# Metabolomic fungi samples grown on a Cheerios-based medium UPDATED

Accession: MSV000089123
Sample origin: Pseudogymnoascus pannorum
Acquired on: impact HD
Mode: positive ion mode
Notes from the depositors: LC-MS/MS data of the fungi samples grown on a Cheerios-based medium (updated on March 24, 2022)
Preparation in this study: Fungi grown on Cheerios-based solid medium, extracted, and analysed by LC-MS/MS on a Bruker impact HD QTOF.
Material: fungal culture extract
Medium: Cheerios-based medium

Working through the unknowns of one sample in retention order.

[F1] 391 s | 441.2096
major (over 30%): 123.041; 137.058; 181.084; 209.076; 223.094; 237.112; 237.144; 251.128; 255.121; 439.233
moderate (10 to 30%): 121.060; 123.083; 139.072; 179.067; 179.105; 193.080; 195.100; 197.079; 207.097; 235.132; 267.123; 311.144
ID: Likely formula C20H34O9 ([M+Na]+, ion C20H34NaO9+). This scan alone may not settle the call. (p = 0.81).
Fragment ions: 311.144: C14H24NaO6+ | 267.123: C14H19O5+ | 251.128: C14H19O4+ | 237.144: C12H22NaO3+ | 237.112: C13H17O4+ | 235.132: C14H19O3+ | 207.097: C10H16NaO3+ | 181.084: C8H14NaO3+ | 179.105: C9H16NaO2+ | 179.067: C8H12NaO3+ | 139.072: C6H12NaO2+

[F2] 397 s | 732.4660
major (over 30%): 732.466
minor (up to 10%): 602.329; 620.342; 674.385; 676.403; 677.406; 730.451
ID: Ranked ion formulas (unconfirmed): C39H67NNaO10+ 0.25. Losses from the precursor: C4H8 to 676.403.

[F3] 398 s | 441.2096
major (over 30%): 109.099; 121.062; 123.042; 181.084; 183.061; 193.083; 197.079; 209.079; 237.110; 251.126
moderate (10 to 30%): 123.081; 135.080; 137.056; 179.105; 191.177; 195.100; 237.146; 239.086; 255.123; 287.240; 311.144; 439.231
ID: Likely formula C20H34O9 ([M+Na]+, ion C20H34NaO9+). This scan alone may not settle the call. (p = 0.81).
Fragment ions: 311.144: C14H24NaO6+ | 255.123: C13H19O5+ | 237.146: C12H22NaO3+ | 237.110: C11H18NaO4+ | 195.100: C11H15O3+ | 193.083: C9H14NaO3+ | 183.061: C7H12NaO4+ | 135.080: C9H11O+ | 123.081: C8H11O+ | 121.062: C6H10NaO+

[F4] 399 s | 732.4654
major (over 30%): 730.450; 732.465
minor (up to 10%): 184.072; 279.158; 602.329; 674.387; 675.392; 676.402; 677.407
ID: Ranked ion formulas (unconfirmed): C34H71NO13P+ 0.10.

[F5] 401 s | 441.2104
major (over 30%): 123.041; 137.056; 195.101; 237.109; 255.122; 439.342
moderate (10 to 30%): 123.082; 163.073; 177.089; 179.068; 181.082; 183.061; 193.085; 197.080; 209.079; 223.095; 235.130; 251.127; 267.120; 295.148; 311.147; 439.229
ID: Tentative composition C22H33O9+. Much of the strong signal is not assigned to this ion.

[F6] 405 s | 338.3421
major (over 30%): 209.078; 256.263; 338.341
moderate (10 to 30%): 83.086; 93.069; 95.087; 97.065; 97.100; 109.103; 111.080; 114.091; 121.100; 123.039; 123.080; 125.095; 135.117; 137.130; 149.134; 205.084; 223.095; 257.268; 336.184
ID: Tentative composition C22H44NO+. (p = 0.88).
Fragment ions: 338.341: C22H44NO+ (precursor) | 256.263: C16H34NO+ | 135.117: C10H15+ | 125.095: C8H13O+ | 123.080: C8H11O+ | 121.100: C9H13+ | 114.091: C6H12NO+ | 111.080: C7H11O+ | 97.100: C7H13+ | 97.065: C6H9O+ | 95.087: C7H11+ | 93.069: C7H9+ | 83.086: C6H11+

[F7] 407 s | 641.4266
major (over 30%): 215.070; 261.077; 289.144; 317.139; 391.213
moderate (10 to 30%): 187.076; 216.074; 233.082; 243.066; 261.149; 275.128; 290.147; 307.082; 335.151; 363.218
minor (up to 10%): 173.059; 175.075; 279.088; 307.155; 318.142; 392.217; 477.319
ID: Tentative composition C35H61O10+. This ion alone may not settle the call. (p = 0.66).
Fragment ions: 477.319: C28H45O6+ | 363.218: C21H31O5+ | 335.151: C18H23O6+ | 317.139: C18H21O5+ | 307.155: C17H23O5+ | 307.082: C15H15O7+ | 289.144: C17H21O4+ | 279.088: C14H15O6+ | 275.128: C16H19O4+ | 261.149: C16H21O3+ | 261.077: C14H13O5+ | 243.066: C14H11O4+ | 233.082: C13H13O4+ | 215.070: C13H11O3+ | 187.076: C12H11O2+ | 175.075: C11H11O2+ | 173.059: C11H9O2+

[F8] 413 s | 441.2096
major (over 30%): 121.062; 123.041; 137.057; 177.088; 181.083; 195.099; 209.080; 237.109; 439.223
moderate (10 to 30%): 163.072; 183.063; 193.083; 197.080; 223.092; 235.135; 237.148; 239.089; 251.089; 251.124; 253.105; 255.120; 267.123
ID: Likely formula C20H34O9 ([M+Na]+, ion C20H34NaO9+). This scan alone may not settle the call. (p = 0.81).
Fragment ions: 267.123: C14H19O5+ | 255.120: C11H20NaO5+ | 251.124: C12H20NaO4+ | 251.089: C11H16NaO5+ | 237.148: C14H21O3+ | 237.109: C11H18NaO4+ | 209.080: C11H13O4+ | 197.080: C10H13O4+ | 195.099: C9H16NaO3+ | 193.083: C9H14NaO3+ | 181.083: C8H14NaO3+ | 177.088: C9H14NaO2+ | 163.072: C8H12NaO2+ | 121.062: C6H10NaO+

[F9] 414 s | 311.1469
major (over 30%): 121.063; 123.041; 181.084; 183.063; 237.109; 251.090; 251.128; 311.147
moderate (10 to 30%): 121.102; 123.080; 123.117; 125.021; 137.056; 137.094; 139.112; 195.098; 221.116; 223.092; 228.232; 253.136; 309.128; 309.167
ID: Tentative composition C14H24NaO6+. This scan alone may not settle the call. (p = 0.81).
Fragment ions: 311.147: C14H24NaO6+ (precursor) | 251.128: C14H19O4+ | 251.090: C11H16NaO5+ | 237.109: C11H18NaO4+ | 223.092: C10H16NaO4+ | 195.098: C9H16NaO3+ | 183.063: C7H12NaO4+ | 139.112: C9H15O+ | 137.094: C7H14NaO+ | 125.021: C4H6NaO3+ | 123.117: C9H15+ | 123.080: C8H11O+ | 121.102: C9H13+ | 121.063: C6H10NaO+

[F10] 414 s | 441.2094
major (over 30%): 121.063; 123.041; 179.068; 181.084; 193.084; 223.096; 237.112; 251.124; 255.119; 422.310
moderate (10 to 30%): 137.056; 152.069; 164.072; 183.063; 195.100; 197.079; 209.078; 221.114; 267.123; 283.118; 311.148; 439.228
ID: Likely formula C20H34O9 ([M+Na]+, ion C20H34NaO9+). This scan alone may not settle the call. (p = 0.81).
Fragment ions: 311.148: C16H23O6+ | 283.118: C14H19O6+ | 267.123: C14H19O5+ | 255.119: C11H20NaO5+ | 251.124: C12H20NaO4+ | 237.112: C13H17O4+ | 223.096: C12H15O4+ | 221.114: C11H18NaO3+ | 209.078: C9H14NaO4+ | 197.079: C8H14NaO4+ | 183.063: C7H12NaO4+ | 179.068: C8H12NaO3+ | 121.063: C6H10NaO+

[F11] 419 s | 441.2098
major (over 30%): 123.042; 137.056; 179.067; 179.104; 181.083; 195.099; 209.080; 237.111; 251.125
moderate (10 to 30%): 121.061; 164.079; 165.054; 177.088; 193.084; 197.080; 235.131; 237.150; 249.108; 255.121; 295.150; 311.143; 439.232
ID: Likely formula C20H34O9 ([M+Na]+, ion C20H34NaO9+). This scan alone may not settle the call. (p = 0.73).
Fragment ions: 295.150: C14H24NaO5+ | 249.108: C12H18NaO4+ | 237.111: C13H17O4+ | 209.080: C11H13O4+ | 197.080: C10H13O4+ | 195.099: C9H16NaO3+ | 193.084: C9H14NaO3+ | 181.083: C8H14NaO3+ | 179.104: C9H16NaO2+ | 179.067: C8H12NaO3+ | 177.088: C9H14NaO2+ | 165.054: C9H9O3+

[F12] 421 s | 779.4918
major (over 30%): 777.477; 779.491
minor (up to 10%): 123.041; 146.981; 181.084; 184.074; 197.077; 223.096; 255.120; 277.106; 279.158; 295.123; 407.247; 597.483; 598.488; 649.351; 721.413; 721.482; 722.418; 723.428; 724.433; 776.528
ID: Tentative composition C43H71O12+. This scan alone may not settle the call.

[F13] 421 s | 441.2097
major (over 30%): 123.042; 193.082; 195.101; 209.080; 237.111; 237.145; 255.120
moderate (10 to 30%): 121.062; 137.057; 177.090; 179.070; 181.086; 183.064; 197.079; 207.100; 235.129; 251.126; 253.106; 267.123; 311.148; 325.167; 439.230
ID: Likely formula C20H34O9 ([M+Na]+, ion C20H34NaO9+). This scan alone may not settle the call. (p = 0.80).
Fragment ions: 267.123: C14H19O5+ | 255.120: C11H20NaO5+ | 237.145: C12H22NaO3+ | 237.111: C13H17O4+ | 235.129: C12H20NaO3+ | 209.080: C11H13O4+ | 195.101: C11H15O3+ | 193.082: C9H14NaO3+ | 181.086: C10H13O3+ | 179.070: C10H11O3+ | 177.090: C11H13O2+ | 121.062: C6H10NaO+

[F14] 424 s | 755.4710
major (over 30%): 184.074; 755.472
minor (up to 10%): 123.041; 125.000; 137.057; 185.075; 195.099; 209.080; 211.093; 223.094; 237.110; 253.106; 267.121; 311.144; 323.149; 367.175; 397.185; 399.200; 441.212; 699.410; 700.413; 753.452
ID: Ranked ion formulas (unconfirmed): C42H68NaO10+ 0.14.

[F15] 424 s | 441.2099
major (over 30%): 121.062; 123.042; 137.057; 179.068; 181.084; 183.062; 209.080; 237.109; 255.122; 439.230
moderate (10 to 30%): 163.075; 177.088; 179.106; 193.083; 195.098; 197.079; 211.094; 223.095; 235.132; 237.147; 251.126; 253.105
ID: Likely formula C20H34O9 ([M+Na]+, ion C20H34NaO9+). This scan alone may not settle the call. (p = 0.77).
Fragment ions: 237.109: C11H18NaO4+ | 211.094: C9H16NaO4+ | 209.080: C11H13O4+ | 195.098: C9H16NaO3+ | 193.083: C9H14NaO3+ | 183.062: C7H12NaO4+ | 179.106: C11H15O2+ | 179.068: C8H12NaO3+ | 177.088: C9H14NaO2+ | 163.075: C10H11O2+ | 121.062: C6H10NaO+
